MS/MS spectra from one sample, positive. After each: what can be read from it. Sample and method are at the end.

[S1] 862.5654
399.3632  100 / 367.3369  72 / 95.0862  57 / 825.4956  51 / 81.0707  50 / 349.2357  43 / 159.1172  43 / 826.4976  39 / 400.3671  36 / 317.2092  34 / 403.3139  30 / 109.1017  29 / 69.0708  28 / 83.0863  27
Fragments with one fitting formula: 109.1017 C8H13+, 95.0862 C7H11+, 83.0863 C6H11+, 81.0707 C6H9+, 69.0708 C5H9+. Eluted at 15.0 min.

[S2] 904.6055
184.0739  100 (C5H15NO4P+) / 86.0973  19 (C5H12N+) / 125.0003  10 (C2H6O4P+) / 185.0777  5 / 71.0737  3 / 88.1128  2
Ion formula probably C51H87NO10P+. Eluted at 12.5 min.

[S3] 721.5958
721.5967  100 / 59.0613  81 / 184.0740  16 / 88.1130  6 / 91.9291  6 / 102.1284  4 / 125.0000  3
Ion formula C42H82NaO7+; adduct and structure open. This ion alone may not settle the call. Eluted at 14.2 min.

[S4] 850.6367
184.0739  100 (C5H15NO4P+) / 86.0972  17 (C5H12N+) / 792.5917  10 (C46H83NO7P+ (loss of C3H6O)) / 125.0003  9 (C2H6O4P+) / 793.5954  4 / 60.0817  3 / 146.9820  3 / 185.0774  3
Ion formula probably C49H89NO8P+. Eluted at 12.5 min.

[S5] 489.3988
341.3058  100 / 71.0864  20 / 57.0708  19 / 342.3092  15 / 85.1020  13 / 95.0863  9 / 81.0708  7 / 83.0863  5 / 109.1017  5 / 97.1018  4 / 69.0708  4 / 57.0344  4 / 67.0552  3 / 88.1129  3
Ion formula probably C27H54NO6+. The selected precursor is its M+1 isotope peak. Eluted at 12.5 min.

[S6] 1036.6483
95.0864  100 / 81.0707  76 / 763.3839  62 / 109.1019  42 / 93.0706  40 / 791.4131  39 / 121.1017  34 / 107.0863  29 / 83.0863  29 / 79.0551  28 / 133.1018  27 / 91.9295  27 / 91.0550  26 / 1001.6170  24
Losses from the precursor: H2O + NH3 to 1001.6170. Fragments with one fitting formula: 133.1018 C10H13+, 121.1017 C9H13+, 109.1019 C8H13+, 107.0863 C8H11+, 95.0864 C7H11+, 93.0706 C7H9+, 91.0550 C7H7+, 83.0863 C6H11+, 81.0707 C6H9+, 79.0551 C6H7+. Commonly read as 91.0550 (benzyl or tropylium), though other structures fit. Eluted at 14.2 min.

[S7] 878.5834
184.0739  100 / 146.9821  65 (C2H5NaO4P+) / 810.5989  52 / 86.0972  48 (C5H12N+) / 811.6044  20 / 627.5342  14 / 125.0003  10 / 605.5558  9 / 751.5191  8 / 81.0708  8 (C6H9+) / 88.1125  8 (C5H14N+) / 95.0860  7 (C7H11+) / 67.0549  6 (C5H7+) / 71.0862  5 (C5H11+)
Ion formula probably C47H86NNaO10P+. This ion alone may not settle the call. Eluted at 13.5 min.

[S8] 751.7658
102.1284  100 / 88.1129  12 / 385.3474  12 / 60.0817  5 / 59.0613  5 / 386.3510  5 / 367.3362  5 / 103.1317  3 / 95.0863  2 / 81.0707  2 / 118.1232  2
Candidate ion formulas, none certain: C48H99N2O3+, score 0.20. Fragments with one fitting formula: 102.1284 C6H16N+, 88.1129 C5H14N+, 60.0817 C3H10N+, 59.0613 C2H7N2+. Eluted at 15.0 min.

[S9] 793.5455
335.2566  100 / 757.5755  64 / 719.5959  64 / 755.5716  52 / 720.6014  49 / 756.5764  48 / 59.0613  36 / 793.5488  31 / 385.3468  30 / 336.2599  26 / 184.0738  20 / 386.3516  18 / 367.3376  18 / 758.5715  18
Losses from the precursor: HCl to 757.5755. Fragments with one fitting formula: 59.0613 C2H7N2+. Eluted at 15.0 min.

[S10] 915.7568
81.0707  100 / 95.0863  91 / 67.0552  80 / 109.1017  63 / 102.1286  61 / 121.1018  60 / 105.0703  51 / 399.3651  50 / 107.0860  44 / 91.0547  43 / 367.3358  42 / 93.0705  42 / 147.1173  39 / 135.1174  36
Fragments with one fitting formula: 135.1174 C10H15+, 121.1018 C9H13+, 109.1017 C8H13+, 107.0860 C8H11+, 105.0703 C8H9+, 102.1286 C6H16N+, 95.0863 C7H11+, 93.0705 C7H9+, 91.0547 C7H7+, 81.0707 C6H9+, 67.0552 C5H7+. Commonly read as 91.0547 (benzyl or tropylium), though other structures fit. Eluted at 15.1 min.

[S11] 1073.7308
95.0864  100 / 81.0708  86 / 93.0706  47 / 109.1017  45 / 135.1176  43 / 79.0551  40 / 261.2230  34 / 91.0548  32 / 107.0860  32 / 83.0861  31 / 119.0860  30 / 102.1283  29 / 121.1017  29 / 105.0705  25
Fragments with one fitting formula: 135.1176 C10H15+, 121.1017 C9H13+, 119.0860 C9H11+, 109.1017 C8H13+, 107.0860 C8H11+, 105.0705 C8H9+, 102.1283 C6H16N+, 95.0864 C7H11+, 93.0706 C7H9+, 91.0548 C7H7+, 83.0861 C6H11+, 81.0708 C6H9+, 79.0551 C6H7+. Commonly read as 91.0548 (benzyl or tropylium), though other structures fit. Eluted at 14.0 min.

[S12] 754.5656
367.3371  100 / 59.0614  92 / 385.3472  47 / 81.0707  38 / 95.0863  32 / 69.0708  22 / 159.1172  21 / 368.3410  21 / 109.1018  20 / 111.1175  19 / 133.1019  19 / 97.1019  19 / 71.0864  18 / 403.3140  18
Fragments with one fitting formula: 133.1019 C10H13+, 111.1175 C8H15+, 109.1018 C8H13+, 97.1019 C7H13+, 95.0863 C7H11+, 81.0707 C6H9+, 71.0864 C5H11+, 69.0708 C5H9+, 59.0614 C2H7N2+. Eluted at 14.9 min.

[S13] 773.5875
184.0738  100 (C5H15NO4P+) / 86.0972  21 (C5H12N+) / 198.0896  19 (C6H17NO4P+) / 125.0003  11 / 185.0775  10 / 60.0817  5 (C3H10N+) / 773.5927  4 (C42H82N2O8P+ (precursor)) / 409.2281  4 / 139.0158  3 / 186.0781  3 / 405.2779  2
Ion formula probably C42H82N2O8P+. This ion alone may not settle the call. Eluted at 12.9 min.

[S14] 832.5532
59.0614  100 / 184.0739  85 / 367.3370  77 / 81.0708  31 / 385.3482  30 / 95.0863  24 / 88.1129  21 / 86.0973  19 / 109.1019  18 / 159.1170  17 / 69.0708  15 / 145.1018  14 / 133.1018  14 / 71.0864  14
Fragments with one fitting formula: 133.1018 C10H13+, 109.1019 C8H13+, 95.0863 C7H11+, 88.1129 C5H14N+, 86.0973 C5H12N+, 81.0708 C6H9+, 71.0864 C5H11+, 69.0708 C5H9+, 59.0614 C2H7N2+. Eluted at 15.0 min.

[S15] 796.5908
184.0739  100 (C5H15NO4P+) / 86.0972  20 (C5H12N+) / 125.0003  10 (C2H6O4P+) / 796.5927  8 (C45H83NO8P+ (precursor)) / 185.0776  4 / 60.0818  3
Ion formula probably C45H83NO8P+. A better scan would help confirm this. Eluted at 12.5 min.

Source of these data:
Sample origin: Homo sapiens
Acquired on: Q-Exactive
Study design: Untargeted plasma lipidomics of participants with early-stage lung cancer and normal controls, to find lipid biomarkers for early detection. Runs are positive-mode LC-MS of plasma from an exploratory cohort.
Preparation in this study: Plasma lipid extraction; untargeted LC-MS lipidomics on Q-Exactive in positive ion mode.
Method: positive mode LC-MS, Q-Exactive
Material: plasma
Clinical group: normal control
Study: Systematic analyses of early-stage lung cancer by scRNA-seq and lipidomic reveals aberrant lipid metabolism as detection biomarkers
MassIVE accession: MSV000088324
